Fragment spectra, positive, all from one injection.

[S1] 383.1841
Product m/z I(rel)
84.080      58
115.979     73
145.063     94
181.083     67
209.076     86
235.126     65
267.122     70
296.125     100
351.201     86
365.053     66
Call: Formula: undetermined. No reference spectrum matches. Retention time: 27.7 min.

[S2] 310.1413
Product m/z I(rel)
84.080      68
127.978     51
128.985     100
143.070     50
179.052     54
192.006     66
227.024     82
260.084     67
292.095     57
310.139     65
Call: Ion formula C17H21NNaO3+; adduct and structure open. This ion alone may not settle the call. Some main peaks are unassigned, so the spectrum may be mixed. Retention time: 27.7 min.

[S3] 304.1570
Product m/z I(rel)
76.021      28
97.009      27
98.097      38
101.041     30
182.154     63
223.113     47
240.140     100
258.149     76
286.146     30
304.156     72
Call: Mass differences fit H2O to 286.146, CH2O2 + H2O to 240.140. Small ions: 98.097 C6H12N+. Formula: undetermined. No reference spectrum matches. Retention time: 27.9 min.

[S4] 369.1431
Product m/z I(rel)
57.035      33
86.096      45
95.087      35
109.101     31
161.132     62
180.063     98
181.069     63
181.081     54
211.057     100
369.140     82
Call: Small ions: 161.132 C12H17+, 109.101 C8H13+, 86.096 C5H12N+. Formula: undetermined. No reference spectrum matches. Retention time: 27.9 min.

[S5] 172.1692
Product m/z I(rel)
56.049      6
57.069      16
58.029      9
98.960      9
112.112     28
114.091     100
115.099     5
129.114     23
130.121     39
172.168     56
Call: Tentatively WS-23, CNC(=O)C(C)(C(C)C)C(C)C (C10H21NO, [M+H]+). Class: Fatty Acyls. (p = 0.65). Retention time: 27.9 min.
Fragment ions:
172.168 C10H22NO+ (precursor)
114.091 C6H12NO+ loss of C4H10
112.112 C7H14N+ loss of C3H8O
58.029 C2H4NO+
57.069 C4H9+
56.049 C3H6N+
Possible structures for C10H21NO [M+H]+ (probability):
WS-23, CNC(=O)C(C)(C(C)C)C(C)C, p=0.65
CCC(CC)(C(=O)NC)C(C)C (in silico), p=0.03
other, p=0.32

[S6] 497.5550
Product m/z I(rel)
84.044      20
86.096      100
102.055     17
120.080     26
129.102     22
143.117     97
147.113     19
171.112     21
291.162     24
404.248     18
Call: Small ions: 147.113 C6H15N2O2+, 129.102 C6H13N2O+, 120.080 C8H10N+, 102.055 C4H8NO2+, 86.096 C5H12N+, 84.044 C4H6NO+. Formula: undetermined. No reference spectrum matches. Retention time: 28.0 min.

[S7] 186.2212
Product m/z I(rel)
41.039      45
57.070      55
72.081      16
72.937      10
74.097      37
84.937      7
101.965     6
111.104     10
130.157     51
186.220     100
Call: Mass differences fit C4H8 to 130.157. Small ions: 72.081 C4H10N+, 57.070 C4H9+. Formula: undetermined. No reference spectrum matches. Retention time: 28.2 min.

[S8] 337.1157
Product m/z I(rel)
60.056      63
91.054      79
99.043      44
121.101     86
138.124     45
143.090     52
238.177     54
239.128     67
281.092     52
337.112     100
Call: Small ions: 121.101 C9H13+, 91.054 C7H7+. Formula: undetermined. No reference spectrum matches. Retention time: 28.2 min.

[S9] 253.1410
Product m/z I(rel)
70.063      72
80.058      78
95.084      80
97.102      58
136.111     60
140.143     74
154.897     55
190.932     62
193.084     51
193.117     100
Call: Small ions: 97.102 C7H13+. Formula: undetermined. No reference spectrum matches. Retention time: 28.2 min.

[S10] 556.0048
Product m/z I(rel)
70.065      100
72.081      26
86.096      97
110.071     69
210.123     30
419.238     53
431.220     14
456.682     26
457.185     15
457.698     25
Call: Small ions: 110.071 C5H8N3+, 86.096 C5H12N+, 72.081 C4H10N+, 70.065 C4H8N+. Formula: undetermined. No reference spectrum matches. Retention time: 28.2 min.

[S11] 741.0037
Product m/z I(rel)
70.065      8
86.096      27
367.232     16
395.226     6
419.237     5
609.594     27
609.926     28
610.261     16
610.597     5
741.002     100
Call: Small ions: 86.096 C5H12N+, 70.065 C4H8N+. Formula: undetermined. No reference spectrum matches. Retention time: 28.3 min.

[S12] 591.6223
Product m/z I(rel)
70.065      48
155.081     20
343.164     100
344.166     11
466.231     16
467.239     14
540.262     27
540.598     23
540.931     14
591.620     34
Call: Small ions: 70.065 C4H8N+. Formula: undetermined. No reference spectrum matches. Retention time: 28.3 min.

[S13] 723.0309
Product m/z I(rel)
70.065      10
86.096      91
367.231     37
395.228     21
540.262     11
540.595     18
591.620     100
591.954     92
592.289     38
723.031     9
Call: Small ions: 86.096 C5H12N+, 70.065 C4H8N+. Formula: undetermined. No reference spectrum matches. Retention time: 28.4 min.

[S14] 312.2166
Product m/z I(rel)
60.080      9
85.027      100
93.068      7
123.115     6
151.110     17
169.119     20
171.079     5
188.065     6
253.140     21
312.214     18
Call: Small ions: 85.027 C4H5O2+. Formula: undetermined. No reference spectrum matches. Retention time: 28.4 min.

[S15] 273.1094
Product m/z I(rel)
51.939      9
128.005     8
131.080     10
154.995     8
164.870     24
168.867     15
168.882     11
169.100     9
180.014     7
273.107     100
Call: Small ions: 169.100 C13H13+. Formula: undetermined. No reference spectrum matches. Retention time: 28.4 min.

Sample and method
Organism or sample type: Homo sapiens
MS platform: 6545 Q-TOF LC/MS
Project: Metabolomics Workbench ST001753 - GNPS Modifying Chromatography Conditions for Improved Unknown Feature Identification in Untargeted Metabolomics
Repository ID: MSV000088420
